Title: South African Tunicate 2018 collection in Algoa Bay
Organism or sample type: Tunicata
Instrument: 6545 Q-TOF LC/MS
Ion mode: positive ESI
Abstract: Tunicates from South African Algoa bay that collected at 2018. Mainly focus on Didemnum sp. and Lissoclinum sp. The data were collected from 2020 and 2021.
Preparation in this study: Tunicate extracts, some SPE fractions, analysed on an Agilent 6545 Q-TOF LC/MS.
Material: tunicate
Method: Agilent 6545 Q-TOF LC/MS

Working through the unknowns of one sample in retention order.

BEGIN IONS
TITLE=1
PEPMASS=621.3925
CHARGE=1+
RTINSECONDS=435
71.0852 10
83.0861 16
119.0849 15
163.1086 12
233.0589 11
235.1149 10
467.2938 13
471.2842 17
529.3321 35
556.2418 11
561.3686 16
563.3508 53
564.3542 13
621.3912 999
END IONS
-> Neutral losses: C2H4O2 to 561.3686. Fragments with one fitting formula: 119.0849 C9H11+, 83.0861 C6H11+, 71.0852 C5H11+.

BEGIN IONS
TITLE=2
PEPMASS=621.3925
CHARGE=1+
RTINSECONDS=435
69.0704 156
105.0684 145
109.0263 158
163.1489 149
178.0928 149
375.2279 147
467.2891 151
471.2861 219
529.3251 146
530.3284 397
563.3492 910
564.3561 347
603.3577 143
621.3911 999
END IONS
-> Neutral losses: C3H9NO2 to 530.3284. Fragments with one fitting formula: 163.1489 C12H19+, 69.0704 C5H9+.

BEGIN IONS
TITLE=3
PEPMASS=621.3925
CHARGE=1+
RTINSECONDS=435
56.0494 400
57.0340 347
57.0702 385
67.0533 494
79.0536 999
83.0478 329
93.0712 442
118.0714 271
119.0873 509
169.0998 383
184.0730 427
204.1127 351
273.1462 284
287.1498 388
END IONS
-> Fragments with one fitting formula: 79.0536 C6H7+, 67.0533 C5H7+, 57.0702 C4H9+, 57.0340 C3H5O+, 56.0494 C3H6N+.

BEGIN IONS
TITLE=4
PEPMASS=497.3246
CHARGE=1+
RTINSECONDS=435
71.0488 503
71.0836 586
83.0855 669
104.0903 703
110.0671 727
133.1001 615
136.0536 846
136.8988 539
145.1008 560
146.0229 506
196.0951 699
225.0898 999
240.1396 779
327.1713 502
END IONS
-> Ion formula probably C29H46NaO5+. A better scan would help confirm this. Some main peaks are unassigned, so the spectrum may be mixed.

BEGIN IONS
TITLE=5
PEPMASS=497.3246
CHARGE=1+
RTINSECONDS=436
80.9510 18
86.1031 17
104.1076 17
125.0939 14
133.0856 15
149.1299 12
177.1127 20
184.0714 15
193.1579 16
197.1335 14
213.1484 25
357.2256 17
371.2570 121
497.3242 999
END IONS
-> Ion formula probably C29H46NaO5+. A better scan would help confirm this.
Peak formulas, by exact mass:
  497.3242 C29H46NaO5+ (precursor)
  213.1484 C12H21O3+
  193.1579 C13H21O+
  125.0939 C6H14NaO+

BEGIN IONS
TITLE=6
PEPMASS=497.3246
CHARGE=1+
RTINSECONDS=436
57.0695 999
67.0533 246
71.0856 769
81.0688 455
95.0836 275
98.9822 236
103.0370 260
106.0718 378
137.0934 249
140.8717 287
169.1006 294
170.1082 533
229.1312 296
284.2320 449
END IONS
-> Fragments with one fitting formula: 169.1006 C13H13+, 71.0856 C5H11+, 67.0533 C5H7+, 57.0695 C4H9+.

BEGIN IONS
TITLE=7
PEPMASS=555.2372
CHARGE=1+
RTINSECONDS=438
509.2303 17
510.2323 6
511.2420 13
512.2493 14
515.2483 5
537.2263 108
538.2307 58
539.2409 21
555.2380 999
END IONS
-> Ion formula probably C33H32N4NaO3+. This ion alone may not settle the call.
Peak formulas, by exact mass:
  555.2380 C33H32N4NaO3+ (precursor)
  538.2307 C33H31N4NaO2+•
  537.2263 C33H30N4NaO2+ loss of H2O
  509.2303 C32H30N4NaO+ loss of CH2O2

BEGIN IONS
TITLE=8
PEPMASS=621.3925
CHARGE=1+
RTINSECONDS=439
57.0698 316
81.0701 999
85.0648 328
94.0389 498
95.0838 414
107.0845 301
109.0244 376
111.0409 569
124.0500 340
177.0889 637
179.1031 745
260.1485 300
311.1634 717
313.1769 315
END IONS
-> Fragments with one fitting formula: 124.0500 C5H6N3O+, 85.0648 C5H9O+, 81.0701 C6H9+, 57.0698 C4H9+.

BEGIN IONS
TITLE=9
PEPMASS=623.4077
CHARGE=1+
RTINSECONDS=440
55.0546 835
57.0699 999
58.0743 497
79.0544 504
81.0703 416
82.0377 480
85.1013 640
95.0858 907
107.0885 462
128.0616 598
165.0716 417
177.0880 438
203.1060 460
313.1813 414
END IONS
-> Fragments with one fitting formula: 95.0858 C7H11+, 85.1013 C6H13+, 81.0703 C6H9+, 79.0544 C6H7+, 57.0699 C4H9+, 55.0546 C4H7+.

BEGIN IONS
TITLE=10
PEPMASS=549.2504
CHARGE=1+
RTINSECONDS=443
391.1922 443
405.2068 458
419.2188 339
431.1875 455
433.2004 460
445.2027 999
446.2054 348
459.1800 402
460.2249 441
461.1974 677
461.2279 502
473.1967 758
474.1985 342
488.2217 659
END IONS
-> Ion formula probably C33H33N4O4+.
Peak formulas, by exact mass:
  473.1967 C30H25N4O2+ loss of C3H8O2
  461.1974 C29H25N4O2+ loss of C4H8O2
  459.1800 C29H23N4O2+ loss of C4H10O2
  445.2027 C29H25N4O+
  433.2004 C28H25N4O+
  431.1875 C28H23N4O+
  419.2188 C25H29N3O3+•

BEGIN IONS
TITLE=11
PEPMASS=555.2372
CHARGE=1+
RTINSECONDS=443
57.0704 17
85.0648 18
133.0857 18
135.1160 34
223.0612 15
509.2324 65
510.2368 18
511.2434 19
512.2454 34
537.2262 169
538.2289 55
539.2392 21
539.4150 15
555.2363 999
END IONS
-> Neutral losses: H2O to 537.2262, CH2O2 to 509.2324. Fragments with one fitting formula: 135.1160 C10H15+, 57.0704 C4H9+.

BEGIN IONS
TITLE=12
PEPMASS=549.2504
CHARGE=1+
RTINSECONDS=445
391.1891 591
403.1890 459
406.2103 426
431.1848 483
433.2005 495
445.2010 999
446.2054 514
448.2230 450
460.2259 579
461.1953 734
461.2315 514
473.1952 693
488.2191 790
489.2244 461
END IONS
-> Ion formula probably C33H33N4O4+.
Peak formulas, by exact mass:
  473.1952 C30H25N4O2+ loss of C3H8O2
  461.2315 C30H29N4O+ loss of C3H4O3
  461.1953 C29H25N4O2+ loss of C4H8O2
  460.2259 C32H30NO2+ loss of CH3N3O2
  446.2054 C26H28N3O4+
  445.2010 C29H25N4O+
  433.2005 C28H25N4O+
  431.1848 C28H23N4O+
  406.2103 C24H28N3O3+
  403.1890 C26H27O4+
  391.1891 C25H27O4+

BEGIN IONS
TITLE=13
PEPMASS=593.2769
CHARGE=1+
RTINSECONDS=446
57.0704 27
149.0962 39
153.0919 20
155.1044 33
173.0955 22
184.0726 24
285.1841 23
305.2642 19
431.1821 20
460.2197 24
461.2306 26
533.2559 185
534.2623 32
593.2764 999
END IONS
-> Ion formula probably C35H37N4O5+. A better scan would help confirm this.
Peak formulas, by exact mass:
  593.2764 C35H37N4O5+ (precursor)
  533.2559 C33H33N4O3+ loss of C2H4O2
  431.1821 C25H25N3O4+•
  285.1841 C19H25O2+
  184.0726 C9H12O4+•
  173.0955 C12H13O+
  153.0919 C9H13O2+
  149.0962 C10H13O+
  57.0704 C4H9+

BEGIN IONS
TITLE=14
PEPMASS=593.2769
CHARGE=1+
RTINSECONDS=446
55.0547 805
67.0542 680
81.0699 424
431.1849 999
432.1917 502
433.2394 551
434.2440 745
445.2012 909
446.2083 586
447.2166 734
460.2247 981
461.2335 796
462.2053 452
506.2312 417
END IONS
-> Ion formula probably C35H37N4O5+. Class: Tetrapyrroles and derivatives.
Peak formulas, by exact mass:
  506.2312 C33H32NO4+ loss of C2H5N3O
  462.2053 C31H28NO3+
  461.2335 C30H29N4O+
  446.2083 C26H28N3O4+
  434.2440 C26H32N3O3+
  432.1917 C25H26N3O4+
  81.0699 C6H9+
  67.0542 C5H7+
  55.0547 C4H7+

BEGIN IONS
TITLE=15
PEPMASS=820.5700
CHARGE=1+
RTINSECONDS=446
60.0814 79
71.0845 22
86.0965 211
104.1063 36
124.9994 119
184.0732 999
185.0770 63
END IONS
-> Ion formula probably C43H83NO11P+.
Peak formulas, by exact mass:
  184.0732 C5H15NO4P+
  124.9994 C2H6O4P+
  86.0965 C5H12N+
  60.0814 C3H10N+

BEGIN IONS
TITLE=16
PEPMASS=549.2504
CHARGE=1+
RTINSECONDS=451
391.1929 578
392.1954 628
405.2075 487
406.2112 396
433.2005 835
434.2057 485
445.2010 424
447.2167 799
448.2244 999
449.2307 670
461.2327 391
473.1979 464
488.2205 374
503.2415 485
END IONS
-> Likely formula C33H32N4O4 ([M+H]+, ion C33H33N4O4+). Class: Tetrapyrroles and derivatives.
Chance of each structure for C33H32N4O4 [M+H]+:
  C=Cc1c(C)c2cc3nc4c5c6[nH]c(cc7nc(cc1[nH]2)C(C)=C7CC)c(C)c6C(=O)OC5(O)C(=O)CCC4C3C, p=0.15
  not listed, p=0.85
Peak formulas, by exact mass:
  503.2415 C32H31N4O2+ loss of CH2O2
  473.1979 C30H25N4O2+ loss of C3H8O2
  461.2327 C30H29N4O+ loss of C3H4O3
  447.2167 C29H27N4O+
  445.2010 C29H25N4O+
  434.2057 C25H28N3O4+
  433.2005 C28H25N4O+
  406.2112 C24H28N3O3+
  392.1954 C23H26N3O3+

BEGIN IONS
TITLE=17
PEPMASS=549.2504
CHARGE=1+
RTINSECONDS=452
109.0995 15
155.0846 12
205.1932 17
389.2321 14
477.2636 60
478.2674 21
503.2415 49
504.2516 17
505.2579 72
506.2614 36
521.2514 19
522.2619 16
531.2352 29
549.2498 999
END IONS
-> Likely formula C33H32N4O4 ([M+H]+, ion C33H33N4O4+). Class: Tetrapyrroles and derivatives. A better scan would help confirm this.
Chance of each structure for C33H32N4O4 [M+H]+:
  C=Cc1c(C)c2cc3nc4c5c6[nH]c(cc7nc(cc1[nH]2)C(C)=C7CC)c(C)c6C(=O)OC5(O)C(=O)CCC4C3C, p=0.12
  not listed, p=0.88
Peak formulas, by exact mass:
  549.2498 C33H33N4O4+ (precursor)
  521.2514 C32H33N4O3+ loss of CO
  505.2579 C32H33N4O2+ loss of CO2
  504.2516 C32H32N4O2+•
  503.2415 C32H31N4O2+ loss of CH2O2
  477.2636 C31H33N4O+ loss of C2O3
  155.0846 C12H11+

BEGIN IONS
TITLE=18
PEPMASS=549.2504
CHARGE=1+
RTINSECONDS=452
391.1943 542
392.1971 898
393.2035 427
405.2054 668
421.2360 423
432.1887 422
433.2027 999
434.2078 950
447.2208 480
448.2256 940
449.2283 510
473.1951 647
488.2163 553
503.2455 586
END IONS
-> Likely formula C33H32N4O4 ([M+H]+, ion C33H33N4O4+). Class: Tetrapyrroles and derivatives.
Chance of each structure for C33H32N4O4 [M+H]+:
  C=Cc1c(C)c2cc3nc4c5c6[nH]c(cc7nc(cc1[nH]2)C(C)=C7CC)c(C)c6C(=O)OC5(O)C(=O)CCC4C3C, p=0.15
  not listed, p=0.85
Peak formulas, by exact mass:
  503.2455 C32H31N4O2+ loss of CH2O2
  473.1951 C30H25N4O2+ loss of C3H8O2
  448.2256 C31H30NO2+
  447.2208 C31H29NO2+•
  434.2078 C25H28N3O4+
  433.2027 C28H25N4O+
  393.2035 C23H27N3O3+•
  392.1971 C23H26N3O3+
  391.1943 C28H25NO+•

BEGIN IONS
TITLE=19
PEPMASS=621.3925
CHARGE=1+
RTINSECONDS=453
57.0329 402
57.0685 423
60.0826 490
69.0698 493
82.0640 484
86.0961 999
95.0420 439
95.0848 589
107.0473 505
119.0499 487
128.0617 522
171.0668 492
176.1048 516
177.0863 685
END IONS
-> Fragments with one fitting formula: 95.0848 C7H11+, 86.0961 C5H12N+, 69.0698 C5H9+, 57.0329 C3H5O+. Often a marker: 86.0961 (leucine or isoleucine immonium); isomers are possible.

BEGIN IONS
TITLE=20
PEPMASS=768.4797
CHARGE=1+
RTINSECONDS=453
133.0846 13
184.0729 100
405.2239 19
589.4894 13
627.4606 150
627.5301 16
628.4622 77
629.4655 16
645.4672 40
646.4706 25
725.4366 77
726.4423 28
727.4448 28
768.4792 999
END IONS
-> Ion formula probably C41H71NO10P+.
Peak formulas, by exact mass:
  768.4792 C41H71NO10P+ (precursor)
  727.4448 C38H66NO10P+•
  725.4366 C39H66O10P+ loss of C2H5N
  645.4672 C39H66O5P+
  628.4622 C39H65O4P+•
  627.4606 C39H63O6+
  405.2239 C16H38O9P+
  184.0729 C5H15NO4P+

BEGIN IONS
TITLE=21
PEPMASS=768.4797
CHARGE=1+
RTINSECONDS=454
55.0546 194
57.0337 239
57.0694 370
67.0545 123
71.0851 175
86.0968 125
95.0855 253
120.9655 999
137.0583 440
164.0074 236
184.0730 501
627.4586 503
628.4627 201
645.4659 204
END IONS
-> Ion formula probably C41H71NO10P+.

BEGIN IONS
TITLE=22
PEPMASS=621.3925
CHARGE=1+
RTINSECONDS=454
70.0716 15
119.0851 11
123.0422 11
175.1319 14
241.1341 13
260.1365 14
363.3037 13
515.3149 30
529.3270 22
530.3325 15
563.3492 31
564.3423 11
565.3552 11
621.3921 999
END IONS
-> Fragments with one fitting formula: 119.0851 C9H11+.

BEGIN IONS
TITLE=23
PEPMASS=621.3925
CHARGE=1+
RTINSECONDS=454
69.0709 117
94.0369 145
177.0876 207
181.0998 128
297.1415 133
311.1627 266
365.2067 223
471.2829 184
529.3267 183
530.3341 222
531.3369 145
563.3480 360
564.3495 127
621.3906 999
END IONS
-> Unknown.

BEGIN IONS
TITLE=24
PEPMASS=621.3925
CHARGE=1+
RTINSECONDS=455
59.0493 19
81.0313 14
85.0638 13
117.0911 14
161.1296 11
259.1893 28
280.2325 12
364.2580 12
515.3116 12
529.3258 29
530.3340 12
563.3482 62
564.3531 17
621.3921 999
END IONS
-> Fragments with one fitting formula: 117.0911 C6H13O2+, 59.0493 C3H7O+.

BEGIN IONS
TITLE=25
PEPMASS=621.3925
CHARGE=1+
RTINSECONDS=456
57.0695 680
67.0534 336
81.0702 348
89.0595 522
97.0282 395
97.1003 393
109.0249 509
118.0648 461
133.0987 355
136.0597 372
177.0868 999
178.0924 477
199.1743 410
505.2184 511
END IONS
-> Fragments with one fitting formula: 118.0648 C8H8N+, 97.1003 C7H13+, 89.0595 C4H9O2+, 81.0702 C6H9+, 67.0534 C5H7+, 57.0695 C4H9+. Often a marker: 89.0595 (polyethylene glycol unit); isomers are possible.

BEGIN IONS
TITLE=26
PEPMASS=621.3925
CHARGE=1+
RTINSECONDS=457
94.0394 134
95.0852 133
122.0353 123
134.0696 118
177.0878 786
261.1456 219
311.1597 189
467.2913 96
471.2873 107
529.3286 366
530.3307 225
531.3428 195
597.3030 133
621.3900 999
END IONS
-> Neutral losses: C3H9NO2 to 530.3307. Fragments with one fitting formula: 95.0852 C7H11+, 94.0394 C4H4N3+.

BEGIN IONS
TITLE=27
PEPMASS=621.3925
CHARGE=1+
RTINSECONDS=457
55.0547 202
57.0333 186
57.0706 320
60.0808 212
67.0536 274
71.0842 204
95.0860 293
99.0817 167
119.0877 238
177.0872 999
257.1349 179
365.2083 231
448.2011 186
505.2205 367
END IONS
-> Fragments with one fitting formula: 95.0860 C7H11+, 67.0536 C5H7+, 60.0808 C3H10N+, 57.0706 C4H9+, 57.0333 C3H5O+, 55.0547 C4H7+.

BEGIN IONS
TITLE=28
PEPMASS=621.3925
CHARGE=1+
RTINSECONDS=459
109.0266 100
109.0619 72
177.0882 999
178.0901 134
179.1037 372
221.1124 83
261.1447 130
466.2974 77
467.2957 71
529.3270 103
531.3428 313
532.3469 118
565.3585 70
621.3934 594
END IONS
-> No confident match or formula.

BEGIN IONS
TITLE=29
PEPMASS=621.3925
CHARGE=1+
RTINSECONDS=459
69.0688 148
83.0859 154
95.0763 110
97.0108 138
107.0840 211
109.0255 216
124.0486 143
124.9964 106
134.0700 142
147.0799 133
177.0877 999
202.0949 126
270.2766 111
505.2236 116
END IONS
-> Fragments with one fitting formula: 83.0859 C6H11+.
